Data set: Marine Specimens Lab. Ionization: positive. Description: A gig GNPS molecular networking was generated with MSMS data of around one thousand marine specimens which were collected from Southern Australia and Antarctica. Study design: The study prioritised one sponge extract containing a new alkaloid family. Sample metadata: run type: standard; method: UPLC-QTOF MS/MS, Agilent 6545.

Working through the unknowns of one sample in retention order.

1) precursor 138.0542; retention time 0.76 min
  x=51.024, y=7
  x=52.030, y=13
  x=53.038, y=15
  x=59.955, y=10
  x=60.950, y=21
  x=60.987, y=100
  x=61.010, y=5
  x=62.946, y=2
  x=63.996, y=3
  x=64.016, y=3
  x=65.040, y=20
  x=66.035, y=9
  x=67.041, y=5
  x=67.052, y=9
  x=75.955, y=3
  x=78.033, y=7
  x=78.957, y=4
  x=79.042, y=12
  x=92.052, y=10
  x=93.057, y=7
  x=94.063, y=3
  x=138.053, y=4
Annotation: Composition C7H8NO2+; not identified further. Much of the strong signal is not assigned to this ion.

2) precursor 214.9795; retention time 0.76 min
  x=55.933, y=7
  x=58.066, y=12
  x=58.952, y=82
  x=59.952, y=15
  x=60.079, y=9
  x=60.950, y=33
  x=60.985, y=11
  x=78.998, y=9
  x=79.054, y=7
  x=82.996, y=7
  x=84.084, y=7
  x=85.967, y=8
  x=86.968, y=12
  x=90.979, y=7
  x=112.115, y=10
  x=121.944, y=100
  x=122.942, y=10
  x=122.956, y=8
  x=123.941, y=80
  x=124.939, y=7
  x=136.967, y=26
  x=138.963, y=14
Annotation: Likely inorganic or metal-containing ion.

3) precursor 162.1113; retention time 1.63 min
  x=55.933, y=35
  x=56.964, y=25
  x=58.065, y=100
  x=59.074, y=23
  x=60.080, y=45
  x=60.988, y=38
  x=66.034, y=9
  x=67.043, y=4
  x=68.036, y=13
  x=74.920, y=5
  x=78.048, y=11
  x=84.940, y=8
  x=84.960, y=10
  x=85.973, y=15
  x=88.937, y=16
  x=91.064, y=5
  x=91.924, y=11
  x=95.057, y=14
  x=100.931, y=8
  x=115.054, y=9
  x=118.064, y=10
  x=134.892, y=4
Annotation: Composition C7H16NO3+; not identified further.

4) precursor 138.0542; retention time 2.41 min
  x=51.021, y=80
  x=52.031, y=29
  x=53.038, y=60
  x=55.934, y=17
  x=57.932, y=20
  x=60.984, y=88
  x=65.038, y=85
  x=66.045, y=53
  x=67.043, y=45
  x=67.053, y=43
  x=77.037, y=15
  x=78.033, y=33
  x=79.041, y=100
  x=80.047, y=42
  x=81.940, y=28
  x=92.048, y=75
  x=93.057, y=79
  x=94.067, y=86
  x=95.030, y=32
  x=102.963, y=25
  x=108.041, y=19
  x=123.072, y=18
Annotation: Composition C7H8NO2+; not identified further. This scan alone may not settle the call.

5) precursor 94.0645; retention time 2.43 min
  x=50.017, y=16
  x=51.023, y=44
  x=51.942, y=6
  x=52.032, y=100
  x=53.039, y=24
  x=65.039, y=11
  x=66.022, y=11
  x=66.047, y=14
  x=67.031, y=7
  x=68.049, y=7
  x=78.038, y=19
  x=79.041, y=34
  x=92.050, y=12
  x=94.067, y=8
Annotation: Composition C6H8N+; not identified further. Possibly formed in the source. Much of the strong signal is not assigned to this ion.

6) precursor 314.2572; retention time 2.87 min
  x=55.054, y=16, id=C4H7+
  x=65.037, y=3
  x=84.085, y=2
  x=91.053, y=100, id=C7H7+
  x=92.056, y=4
  x=100.112, y=3
  x=108.078, y=4
  x=147.985, y=2
  x=150.100, y=15
  x=232.179, y=5, id=C14H22N3+ loss of C6H10
Annotation: Best ion formula, uncertain: C20H32N3+.
Chance of each structure for C20H31N3 [M+H]+: 2-benzyl-1,3-dicyclohexylguanidine, c1ccc(CNC(=NC2CCCCC2)NC2CCCCC2)cc1 42%; something else 58%

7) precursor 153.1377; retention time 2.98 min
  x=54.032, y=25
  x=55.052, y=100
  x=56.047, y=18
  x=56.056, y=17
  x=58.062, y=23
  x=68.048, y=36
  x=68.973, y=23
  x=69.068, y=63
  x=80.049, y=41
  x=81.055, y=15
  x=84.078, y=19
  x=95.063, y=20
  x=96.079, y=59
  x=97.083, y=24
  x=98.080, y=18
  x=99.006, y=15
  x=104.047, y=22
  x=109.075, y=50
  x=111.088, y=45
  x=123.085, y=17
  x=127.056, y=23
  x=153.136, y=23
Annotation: Composition C9H17N2+; not identified further. Much of the strong signal is not assigned to this ion.

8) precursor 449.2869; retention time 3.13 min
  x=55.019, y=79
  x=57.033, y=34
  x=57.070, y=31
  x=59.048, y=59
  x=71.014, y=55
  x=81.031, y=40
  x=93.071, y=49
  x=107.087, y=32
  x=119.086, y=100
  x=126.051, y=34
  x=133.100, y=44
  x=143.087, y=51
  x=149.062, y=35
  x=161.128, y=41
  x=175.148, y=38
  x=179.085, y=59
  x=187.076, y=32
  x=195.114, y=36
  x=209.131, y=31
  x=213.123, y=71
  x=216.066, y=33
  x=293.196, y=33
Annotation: Low-mass fragments fit 119.086 C9H11+, 93.071 C7H9+, 71.014 C3H3O2+, 59.048 C3H7O+, 57.070 C4H9+, 57.033 C3H5O+, 55.019 C3H3O+.

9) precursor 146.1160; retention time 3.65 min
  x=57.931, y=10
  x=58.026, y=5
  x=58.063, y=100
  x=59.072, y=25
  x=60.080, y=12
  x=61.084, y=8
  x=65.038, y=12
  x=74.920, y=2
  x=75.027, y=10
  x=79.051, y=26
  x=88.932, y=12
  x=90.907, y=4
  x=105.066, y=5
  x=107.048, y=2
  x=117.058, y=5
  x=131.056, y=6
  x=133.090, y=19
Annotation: Composition C7H16NO2+; not identified further. This scan alone may not settle the call. Much of the strong signal is not assigned to this ion.

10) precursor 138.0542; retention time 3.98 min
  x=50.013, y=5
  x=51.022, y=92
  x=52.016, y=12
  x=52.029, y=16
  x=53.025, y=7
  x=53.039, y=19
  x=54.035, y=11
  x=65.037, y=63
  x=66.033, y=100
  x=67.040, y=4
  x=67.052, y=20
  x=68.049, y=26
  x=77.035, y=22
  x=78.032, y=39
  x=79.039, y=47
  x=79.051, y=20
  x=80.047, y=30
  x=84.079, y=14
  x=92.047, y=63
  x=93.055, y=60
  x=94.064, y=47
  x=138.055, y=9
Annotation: Composition C7H8NO2+; not identified further. This scan alone may not settle the call.
